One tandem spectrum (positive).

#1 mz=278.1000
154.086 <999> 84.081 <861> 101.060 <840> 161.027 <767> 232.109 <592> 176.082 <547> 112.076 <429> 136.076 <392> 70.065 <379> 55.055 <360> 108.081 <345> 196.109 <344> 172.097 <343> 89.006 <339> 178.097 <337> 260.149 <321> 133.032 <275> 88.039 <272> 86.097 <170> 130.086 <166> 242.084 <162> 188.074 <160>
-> Small ions: 172.097 C8H14NO3+, 154.086 C8H12NO2+, 136.076 C8H10NO+, 130.086 C6H12NO2+, 112.076 C6H10NO+, 108.081 C7H10N+, 101.060 C5H9O2+, 88.039 C3H6NO2+, 86.097 C5H12N+, 84.081 C5H10N+, 70.065 C4H8N+, 55.055 C4H7+. Commonly read as 136.076 (tyrosine immonium), 86.097 (leucine or isoleucine immonium), 84.081 (lysine or pipecolate immonium), though other structures fit. Observed at 26 s.

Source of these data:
Species: Mus musculus
Mass spectrometer: Q Exactive
Study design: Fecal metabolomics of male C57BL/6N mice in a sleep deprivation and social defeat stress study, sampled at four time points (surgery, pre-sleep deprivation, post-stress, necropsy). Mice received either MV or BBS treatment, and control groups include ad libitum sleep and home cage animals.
Run details: strain: C57BL/6N; extract: methanol-water (1:1); latitude and longitude as deposited: 42.06 N, 87.67 W; time: surgery; material: stool; treatment: MV; method: C18 reverse phase, positive mode, Q Exactive; sleep: sleep deprivation
Data set: ONR Primary - Stool
Keywords: sleep, GNPS, ONR, Stool, Metabolomics
